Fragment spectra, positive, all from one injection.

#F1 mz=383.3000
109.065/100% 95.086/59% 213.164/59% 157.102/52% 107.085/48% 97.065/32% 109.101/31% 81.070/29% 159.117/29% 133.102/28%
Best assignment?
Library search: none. No formula scored well. Low-mass fragments fit 159.117 C12H15+, 133.102 C10H13+, 109.101 C8H13+, 109.065 C7H9O+, 107.085 C8H11+, 97.065 C6H9O+, 95.086 C7H11+, 81.070 C6H9+. It comes off at 366 s.

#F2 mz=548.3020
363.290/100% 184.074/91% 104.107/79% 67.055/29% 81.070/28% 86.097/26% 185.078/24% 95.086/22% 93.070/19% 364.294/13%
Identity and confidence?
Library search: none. No formula scored well. Low-mass fragments fit 104.107 C5H14NO+, 95.086 C7H11+, 93.070 C7H9+, 86.097 C5H12N+, 81.070 C6H9+, 67.055 C5H7+. Possible markers: 104.107 (choline). It comes off at 363 s.

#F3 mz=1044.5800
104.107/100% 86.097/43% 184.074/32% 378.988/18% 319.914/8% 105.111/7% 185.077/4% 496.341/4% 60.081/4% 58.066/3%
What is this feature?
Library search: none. No formula scored well. Low-mass fragments fit 104.107 C5H14NO+, 86.097 C5H12N+. Possible markers: 104.107 (choline). It comes off at 371 s.

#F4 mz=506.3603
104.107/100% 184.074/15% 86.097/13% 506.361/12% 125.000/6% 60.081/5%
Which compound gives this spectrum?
Probably LPC O-18:2, C26H52NO6P, as [M+H]+. (p = 0.78). It comes off at 367 s.
Peak assignments: m/z 506.361 C26H53NO6P+ precursor; m/z 184.074 C5H15NO4P+; m/z 125.000 C2H6O4P+; m/z 104.107 C5H14NO+; m/z 86.097 C5H12N+; m/z 60.081 C3H10N+

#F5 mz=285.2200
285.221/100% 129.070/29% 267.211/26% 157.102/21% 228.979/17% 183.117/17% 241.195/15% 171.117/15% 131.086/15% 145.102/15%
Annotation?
Tentative composition C20H29O+. (p = 0.87). It comes off at 389 s.
Ranked candidates for C20H30O2 [M+H-H2O]+: CCCCCC=CC=C1CC=CC1CC=CCCCC(=O)O, p=0.08; 6-(4-octylphenyl)hex-5-enoic acid, CCCCCCCCc1ccc(C=CCCCC(=O)O)cc1, p=0.03; something else, p=0.89
Peak assignments: m/z 285.221 C20H29O+ precursor; m/z 267.211 C20H27+ (loss of H2O); m/z 241.195 C18H25+ (loss of C2H4O); m/z 183.117 C14H15+; m/z 171.117 C13H15+; m/z 157.102 C12H13+; m/z 145.102 C11H13+; m/z 131.086 C10H11+; m/z 129.070 C10H9+

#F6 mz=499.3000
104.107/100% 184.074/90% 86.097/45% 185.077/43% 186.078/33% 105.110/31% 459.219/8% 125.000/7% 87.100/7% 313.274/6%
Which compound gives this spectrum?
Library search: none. No formula scored well. Low-mass fragments fit 104.107 C5H14NO+, 86.097 C5H12N+. Possible markers: 104.107 (choline). It comes off at 387 s.

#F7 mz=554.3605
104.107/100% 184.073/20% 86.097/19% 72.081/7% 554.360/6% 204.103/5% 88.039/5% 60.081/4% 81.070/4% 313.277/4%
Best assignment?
Tentative composition C30H53NO6P+. (p = 0.79). It comes off at 366 s.
Peak assignments: m/z 554.360 C30H53NO6P+ precursor; m/z 204.103 C12H14NO2+; m/z 184.073 C5H15NO4P+; m/z 104.107 C5H14NO+; m/z 88.039 C3H6NO2+; m/z 86.097 C5H12N+; m/z 81.070 C6H9+; m/z 72.081 C4H10N+; m/z 60.081 C3H10N+

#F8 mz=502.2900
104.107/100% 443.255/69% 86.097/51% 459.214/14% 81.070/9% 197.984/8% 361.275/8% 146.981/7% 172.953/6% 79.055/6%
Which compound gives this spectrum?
Tentatively the lipid LPC 15:1 (C23H46NO7P, [M+Na]+). (p = 0.55). It comes off at 389 s.
Peak assignments: m/z 146.981 C2H5NaO4P+; m/z 104.107 C5H14NO+; m/z 86.097 C5H12N+; m/z 81.070 C6H9+; m/z 79.055 C6H7+

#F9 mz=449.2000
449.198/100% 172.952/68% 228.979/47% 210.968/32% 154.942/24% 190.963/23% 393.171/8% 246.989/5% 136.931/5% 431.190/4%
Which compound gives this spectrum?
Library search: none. No formula scored well. It comes off at 368 s.

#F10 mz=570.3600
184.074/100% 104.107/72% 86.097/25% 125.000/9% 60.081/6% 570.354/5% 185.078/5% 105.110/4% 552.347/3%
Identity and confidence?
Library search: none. No formula scored well. Low-mass fragments fit 104.107 C5H14NO+, 86.097 C5H12N+, 60.081 C3H10N+. Possible markers: 104.107 (choline). It comes off at 370 s.

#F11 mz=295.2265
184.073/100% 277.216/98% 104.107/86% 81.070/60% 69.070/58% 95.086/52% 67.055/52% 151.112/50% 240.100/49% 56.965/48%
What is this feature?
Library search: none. No formula scored well. Mass differences fit H2O to 277.216. Low-mass fragments fit 151.112 C10H15O+, 104.107 C5H14NO+, 95.086 C7H11+, 81.070 C6H9+, 69.070 C5H9+, 67.055 C5H7+. Possible markers: 104.107 (choline). It comes off at 388 s.

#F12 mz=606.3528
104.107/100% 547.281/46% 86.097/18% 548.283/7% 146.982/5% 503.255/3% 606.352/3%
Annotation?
Tentatively the lipid LPC 23:5 (C31H54NO7P, [M+Na]+). (p = 0.53). It comes off at 356 s.
Peak assignments: m/z 606.352 C31H54NNaO7P+ precursor; m/z 547.281 C28H45NaO7P+ (loss of C3H9N); m/z 146.982 C2H5NaO4P+; m/z 104.107 C5H14NO+; m/z 86.097 C5H12N+

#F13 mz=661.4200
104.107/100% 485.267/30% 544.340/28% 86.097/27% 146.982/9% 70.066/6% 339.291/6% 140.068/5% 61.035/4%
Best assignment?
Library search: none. No formula scored well. Low-mass fragments fit 104.107 C5H14NO+, 86.097 C5H12N+, 70.066 C4H8N+. Possible markers: 104.107 (choline), 86.097 (leucine or isoleucine immonium). It comes off at 384 s.

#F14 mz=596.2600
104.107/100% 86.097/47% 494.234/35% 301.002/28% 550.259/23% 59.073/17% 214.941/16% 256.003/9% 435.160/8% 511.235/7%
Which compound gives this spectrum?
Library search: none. No formula scored well. Low-mass fragments fit 104.107 C5H14NO+, 86.097 C5H12N+. Possible markers: 104.107 (choline), 86.097 (leucine or isoleucine immonium). It comes off at 369 s.

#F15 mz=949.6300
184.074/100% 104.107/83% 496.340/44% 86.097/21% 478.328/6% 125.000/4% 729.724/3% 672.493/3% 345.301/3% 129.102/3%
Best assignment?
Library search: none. No formula scored well. Low-mass fragments fit 104.107 C5H14NO+, 86.097 C5H12N+. Possible markers: 104.107 (choline). It comes off at 370 s.

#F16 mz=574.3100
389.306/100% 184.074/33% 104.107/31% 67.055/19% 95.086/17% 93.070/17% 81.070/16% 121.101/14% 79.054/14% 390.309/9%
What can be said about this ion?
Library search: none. No formula scored well. Low-mass fragments fit 121.101 C9H13+, 104.107 C5H14NO+, 95.086 C7H11+, 93.070 C7H9+, 81.070 C6H9+, 79.054 C6H7+, 67.055 C5H7+. Possible markers: 104.107 (choline). It comes off at 378 s.

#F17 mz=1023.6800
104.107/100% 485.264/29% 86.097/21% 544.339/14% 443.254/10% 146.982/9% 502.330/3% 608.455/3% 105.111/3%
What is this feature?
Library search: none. No formula scored well. Low-mass fragments fit 104.107 C5H14NO+, 86.097 C5H12N+. Possible markers: 104.107 (choline), 86.097 (leucine or isoleucine immonium). It comes off at 383 s.

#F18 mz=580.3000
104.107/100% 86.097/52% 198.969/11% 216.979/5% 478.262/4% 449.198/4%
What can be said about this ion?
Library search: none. No formula scored well. Low-mass fragments fit 104.107 C5H14NO+, 86.097 C5H12N+. Possible markers: 104.107 (choline), 86.097 (leucine or isoleucine immonium). It comes off at 370 s.

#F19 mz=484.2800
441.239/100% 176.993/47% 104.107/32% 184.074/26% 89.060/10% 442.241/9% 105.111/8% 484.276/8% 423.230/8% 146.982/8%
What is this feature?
Tentatively the lipid LPE O-18:3 (C23H44NO6P, [M+Na]+). (p = 0.63). It comes off at 367 s.
Peak assignments: m/z 484.276 C23H44NNaO6P+ precursor; m/z 441.239 C21H39NaO6P+ (loss of C2H5N); m/z 176.993 C3H7NaO5P+; m/z 146.982 C2H5NaO4P+; m/z 104.107 C5H14NO+

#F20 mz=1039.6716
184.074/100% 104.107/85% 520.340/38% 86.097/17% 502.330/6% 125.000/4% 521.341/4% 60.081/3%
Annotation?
Tentative composition C52H101N2O14P2+. (p = 0.84). It comes off at 358 s.
Peak assignments: m/z 502.330 C26H49NO6P+; m/z 184.074 C5H15NO4P+; m/z 125.000 C2H6O4P+; m/z 104.107 C5H14NO+; m/z 86.097 C5H12N+

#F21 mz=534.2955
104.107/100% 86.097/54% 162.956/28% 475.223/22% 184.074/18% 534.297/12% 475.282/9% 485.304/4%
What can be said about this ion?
Tentatively the lipid LPC 16:0 (C24H50NO7P, [M+K]+). (p = 0.63). It comes off at 365 s.
Peak assignments: m/z 534.297 C24H50KNO7P+ precursor; m/z 475.223 C21H41KO7P+ (loss of C3H9N); m/z 162.956 C2H5KO4P+; m/z 104.107 C5H14NO+; m/z 86.097 C5H12N+

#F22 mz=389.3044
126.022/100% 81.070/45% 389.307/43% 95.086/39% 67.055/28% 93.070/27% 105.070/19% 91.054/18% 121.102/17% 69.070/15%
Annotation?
Tentative composition C25H41O3+. (p = 0.54). It comes off at 379 s.
Peak assignments: m/z 389.307 C25H41O3+ precursor; m/z 121.102 C9H13+; m/z 105.070 C8H9+; m/z 95.086 C7H11+; m/z 93.070 C7H9+; m/z 91.054 C7H7+; m/z 81.070 C6H9+; m/z 69.070 C5H9+; m/z 67.055 C5H7+

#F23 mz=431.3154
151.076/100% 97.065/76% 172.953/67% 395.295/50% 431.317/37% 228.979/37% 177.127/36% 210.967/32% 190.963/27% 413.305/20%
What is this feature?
Likely CC(CCCC(C)C1CCC2C3C(O)CC4=CC(=O)CCC4(C)C3CCC12C)C(=O)O or a close isomer (C27H42O4, [M+H]+). Likely class: Steroids and steroid derivatives. (p = 0.84). It comes off at 369 s.
Ranked candidates for C27H42O4 [M+H]+: CC(CCCC(C)C1CCC2C3C(O)CC4=CC(=O)CCC4(C)C3CCC12C)C(=O)O, p=0.47; CC(CCCC(C)C1C(O)CC2C3CC=C4CC(=O)CCC4(C)C3CCC21C)C(=O)O, p=0.08; CC(CCCC(C)C1(O)CCC2C3CCC4=CC(=O)CCC4(C)C3CCC21C)C(=O)O, p=0.07; CC(CCCC(CO)C(=O)O)C1CCC2C3CCC4=CC(=O)CCC4(C)C3CCC12C, p=0.04; something else, p=0.34
Peak assignments: m/z 431.317 C27H43O4+ precursor; m/z 413.305 C27H41O3+ (loss of H2O); m/z 395.295 C27H39O2+ (loss of 2 H2O); m/z 177.127 C12H17O+; m/z 151.076 C9H11O2+; m/z 97.065 C6H9O+

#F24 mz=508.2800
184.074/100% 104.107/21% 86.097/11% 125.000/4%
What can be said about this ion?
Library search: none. Formula candidates: C25H44NNaO6P+ (89% of fragment height). Low-mass fragments fit 104.107 C5H14NO+, 86.097 C5H12N+. Possible markers: 104.107 (choline). It comes off at 358 s.

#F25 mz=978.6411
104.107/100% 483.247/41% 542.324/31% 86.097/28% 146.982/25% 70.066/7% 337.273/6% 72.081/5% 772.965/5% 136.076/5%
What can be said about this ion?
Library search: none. No formula scored well. Low-mass fragments fit 104.107 C5H14NO+, 86.097 C5H12N+, 72.081 C4H10N+, 70.066 C4H8N+. Possible markers: 104.107 (choline), 86.097 (leucine or isoleucine immonium). It comes off at 358 s.

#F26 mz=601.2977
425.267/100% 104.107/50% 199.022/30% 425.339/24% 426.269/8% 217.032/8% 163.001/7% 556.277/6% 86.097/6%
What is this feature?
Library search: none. No formula scored well. Mass differences fit C6H8O6 to 425.267. Low-mass fragments fit 104.107 C5H14NO+, 86.097 C5H12N+. Possible markers: 104.107 (choline). It comes off at 385 s.

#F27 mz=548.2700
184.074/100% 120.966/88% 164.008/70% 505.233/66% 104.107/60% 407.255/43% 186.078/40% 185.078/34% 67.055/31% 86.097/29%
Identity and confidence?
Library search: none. No formula scored well. Low-mass fragments fit 104.107 C5H14NO+, 86.097 C5H12N+, 67.055 C5H7+. Possible markers: 104.107 (choline). It comes off at 353 s.

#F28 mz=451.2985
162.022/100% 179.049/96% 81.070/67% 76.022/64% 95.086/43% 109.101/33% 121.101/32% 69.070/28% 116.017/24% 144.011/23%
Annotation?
C25H43N2O3S+; most likely C25H42N2O3S as [M+H]+. No structure assigned. (p = 0.78). It comes off at 365 s.
Ranked candidates for C25H42N2O3S [M+H]+: S-[(2E,6E,10E)-geranylgeranyl]-cysteinylglycine, CC(C)=CCCC(C)=CCCC(C)=CCCC(C)=CCSCC(N)C(=O)NCC(=O)O, p=0.47; something else, p=0.53
Peak assignments: m/z 162.022 C5H8NO3S+; m/z 144.011 C5H6NO2S+; m/z 121.101 C9H13+; m/z 116.017 C4H6NOS+; m/z 109.101 C8H13+; m/z 95.086 C7H11+; m/z 81.070 C6H9+; m/z 76.022 C2H6NS+; m/z 69.070 C5H9+

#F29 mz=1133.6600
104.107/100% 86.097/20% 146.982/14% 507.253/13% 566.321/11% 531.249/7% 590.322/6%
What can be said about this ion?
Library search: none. No formula scored well. Low-mass fragments fit 104.107 C5H14NO+, 86.097 C5H12N+. Possible markers: 104.107 (choline), 86.097 (leucine or isoleucine immonium). It comes off at 361 s.

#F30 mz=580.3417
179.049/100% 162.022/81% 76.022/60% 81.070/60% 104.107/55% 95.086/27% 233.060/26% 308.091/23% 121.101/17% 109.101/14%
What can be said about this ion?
[M+H]+ of C30H49N3O6S; a weak lead is CC(C)=CCCC(C)=CCCC(C)=CCCC(C)=CCSCC(NC(=O)CCC(N)C(=O)O)C(=O)NCC(=O)O or something close to it. (p = 0.53). It comes off at 363 s.
Ranked candidates for C30H49N3O6S [M+H]+: CC(C)=CCCC(C)=CCCC(C)=CCCC(C)=CCSCC(NC(=O)CCC(N)C(=O)O)C(=O)NCC(=O)O, p=0.53; CC(C)=CCCC(C)=CCCC(C)=CCCC(C)=CCNC(CCC(=O)NC(CS)C(=O)NCC(=O)O)C(=O)O, p=0.08; something else, p=0.39
Peak assignments: m/z 308.091 C10H18N3O6S+; m/z 162.022 C5H8NO3S+; m/z 121.101 C9H13+; m/z 109.101 C8H13+; m/z 104.107 C5H14NO+; m/z 95.086 C7H11+; m/z 81.070 C6H9+; m/z 76.022 C2H6NS+

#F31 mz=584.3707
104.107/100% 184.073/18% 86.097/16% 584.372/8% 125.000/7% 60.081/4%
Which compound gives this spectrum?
Tentative composition C31H55NO7P+. Likely class: Glycerophospholipids. (p = 0.78). It comes off at 355 s.
Peak assignments: m/z 584.372 C31H55NO7P+ precursor; m/z 184.073 C5H15NO4P+; m/z 125.000 C2H6O4P+; m/z 104.107 C5H14NO+; m/z 86.097 C5H12N+

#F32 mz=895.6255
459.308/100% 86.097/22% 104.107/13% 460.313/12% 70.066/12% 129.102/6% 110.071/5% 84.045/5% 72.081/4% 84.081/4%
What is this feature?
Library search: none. No formula scored well. Low-mass fragments fit 110.071 C5H8N3+, 104.107 C5H14NO+, 86.097 C5H12N+, 84.045 C4H6NO+, 70.066 C4H8N+. It comes off at 357 s.

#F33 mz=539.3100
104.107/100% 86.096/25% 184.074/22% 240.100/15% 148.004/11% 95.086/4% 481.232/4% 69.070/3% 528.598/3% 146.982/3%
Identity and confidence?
Tentative composition C24H48N2O9P+. This ion alone may not settle the call. (p = 0.62). It comes off at 354 s.
Peak assignments: m/z 481.232 C20H38N2O9P+ (loss of C4H10); m/z 240.100 C8H19NO5P+; m/z 184.074 C5H15NO4P+; m/z 104.107 C5H14NO+; m/z 95.086 C7H11+; m/z 86.096 C5H12N+

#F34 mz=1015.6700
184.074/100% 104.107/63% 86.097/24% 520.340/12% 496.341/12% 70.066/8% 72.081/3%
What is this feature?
Tentatively the lipid LPC 17:1 or its isomer PC O-17:1 (C25H50NO7P, [2M+H]+). This ion alone may not settle the call. (p = 0.61). It comes off at 361 s.
Peak assignments: m/z 184.074 C5H15NO4P+; m/z 104.107 C5H14NO+; m/z 86.097 C5H12N+; m/z 70.066 C4H8N+

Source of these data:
Sample origin: Mus musculus
Acquired on: Q Exactive
Sample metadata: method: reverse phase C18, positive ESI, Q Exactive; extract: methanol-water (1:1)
Project: ABX 3D Mouse Plates 1-16
Repository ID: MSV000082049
